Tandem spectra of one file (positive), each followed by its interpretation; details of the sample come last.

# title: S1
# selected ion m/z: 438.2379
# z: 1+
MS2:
70.066  1732 C4H8N+
72.081  3855 C4H10N+
84.081  1700 C5H10N+
86.097  3630 C5H12N+
110.071  1666 C5H8N3+
147.044  8989 C9H7O2+
156.077  1283 C6H10N3O2+
203.119  1014 C12H15N2O+
204.102  10000 C12H14NO2+
221.129  974 C12H17N2O2+
275.174  1750
292.202  5933 C16H26N3O2+
323.092  988
438.240  3999 C25H32N3O4+ (precursor)
Call: [M+H]+ of C25H31N3O4; best candidate, uncertain: Dicoumaroyl Spermidine, O=C(C=Cc1ccc(O)cc1)NCCCCNCCCNC(=O)C=Cc1ccc(O)cc1. Estimated probability 0.50. It comes off at 3.0 min.
Possible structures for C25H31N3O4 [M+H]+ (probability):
- Dicoumaroyl Spermidine, O=C(C=Cc1ccc(O)cc1)NCCCCNCCCNC(=O)C=Cc1ccc(O)cc1, p=0.50
- O=C1CC(c2ccc(O)cc2)NCCCN(C(=O)C=Cc2ccc(O)cc2)CCCCN1, p=0.09
- O=C1CC(c2ccc(O)cc2)NCCCCN(C(=O)C=Cc2ccc(O)cc2)CCCN1 (in silico), p=0.03
- not listed, p=0.38

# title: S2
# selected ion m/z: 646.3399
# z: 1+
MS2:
70.065  8140 C4H8N+
72.081  3296 C4H10N+
84.044  1008 C4H6NO+
84.081  2515 C5H10N+
86.097  10000 C5H12N+
110.071  1147
116.071  1144 C5H10NO2+
120.081  2605 C8H10N+
129.102  952
136.076  1357 C8H10NO+
159.076  1055
173.129  892
187.072  2546
315.130  1292 C11H23O10+
Call: Ion formula probably C26H57KNO14+. This ion alone may not settle the call. Estimated probability 0.61. It comes off at 3.0 min.

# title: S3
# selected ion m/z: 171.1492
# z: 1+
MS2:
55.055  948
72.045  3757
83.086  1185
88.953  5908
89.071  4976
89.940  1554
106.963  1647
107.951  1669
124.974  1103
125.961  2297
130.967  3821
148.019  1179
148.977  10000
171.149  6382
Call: Likely formula C9H18N2O ([M+H]+, ion C9H19N2O+). Some main peaks are unassigned, so the spectrum may be mixed. It comes off at 3.0 min.
